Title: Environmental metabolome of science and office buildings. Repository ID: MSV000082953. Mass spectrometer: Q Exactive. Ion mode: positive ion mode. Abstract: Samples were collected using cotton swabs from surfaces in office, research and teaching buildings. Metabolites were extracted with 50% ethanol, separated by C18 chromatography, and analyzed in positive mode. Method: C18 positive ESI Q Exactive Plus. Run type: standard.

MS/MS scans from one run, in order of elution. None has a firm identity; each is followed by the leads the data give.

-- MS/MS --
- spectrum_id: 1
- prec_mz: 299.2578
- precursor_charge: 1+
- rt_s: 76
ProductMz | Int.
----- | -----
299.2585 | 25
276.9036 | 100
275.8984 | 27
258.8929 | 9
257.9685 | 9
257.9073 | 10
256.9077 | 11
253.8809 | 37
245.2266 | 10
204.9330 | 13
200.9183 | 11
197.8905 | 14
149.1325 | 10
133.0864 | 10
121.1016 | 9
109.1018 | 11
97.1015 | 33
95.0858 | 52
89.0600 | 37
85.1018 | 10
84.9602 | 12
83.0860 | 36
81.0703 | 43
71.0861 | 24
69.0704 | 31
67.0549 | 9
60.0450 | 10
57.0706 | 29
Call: Ion formula C18H35O3+; adduct and structure open. Confidence 1.00.
Fragment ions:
- 299.2585 C18H35O3+ precursor
- 245.2266 C18H29+ (3 H2O lost)
- 149.1325 C11H17+ (C7H18O3 lost)
- 121.1016 C9H13+ (C9H22O3 lost)
- 109.1018 C8H13+ (C10H22O3 lost)
- 97.1015 C7H13+
- 95.0858 C7H11+
- 85.1018 C6H13+
- 83.0860 C6H11+
- 81.0703 C6H9+
- 71.0861 C5H11+
- 69.0704 C5H9+
- 67.0549 C5H7+
- 57.0706 C4H9+

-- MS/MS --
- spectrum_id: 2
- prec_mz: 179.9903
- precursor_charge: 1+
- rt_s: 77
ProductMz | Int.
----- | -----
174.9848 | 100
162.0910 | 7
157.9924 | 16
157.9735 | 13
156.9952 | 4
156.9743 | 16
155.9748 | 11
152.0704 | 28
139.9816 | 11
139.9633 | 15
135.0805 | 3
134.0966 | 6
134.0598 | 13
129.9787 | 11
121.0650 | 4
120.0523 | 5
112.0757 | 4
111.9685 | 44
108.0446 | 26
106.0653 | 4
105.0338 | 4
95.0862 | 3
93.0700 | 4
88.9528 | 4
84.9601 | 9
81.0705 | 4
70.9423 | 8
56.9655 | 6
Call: No formula scored well. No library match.

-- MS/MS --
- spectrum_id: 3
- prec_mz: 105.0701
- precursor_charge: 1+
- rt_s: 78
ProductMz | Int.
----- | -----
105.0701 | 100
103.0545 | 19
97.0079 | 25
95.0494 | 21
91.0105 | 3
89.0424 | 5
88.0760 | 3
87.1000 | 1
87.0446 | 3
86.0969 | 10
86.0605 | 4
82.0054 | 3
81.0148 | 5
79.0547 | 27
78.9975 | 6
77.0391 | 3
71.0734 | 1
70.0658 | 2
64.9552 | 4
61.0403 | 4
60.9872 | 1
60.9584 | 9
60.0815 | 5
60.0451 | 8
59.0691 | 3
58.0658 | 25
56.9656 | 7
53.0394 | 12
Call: Precursor loses C2H4 to 77.0391. Low-mass fragments fit 103.0545 C8H7+, 79.0547 C6H7+, 77.0391 C6H5+. No formula scored well. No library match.
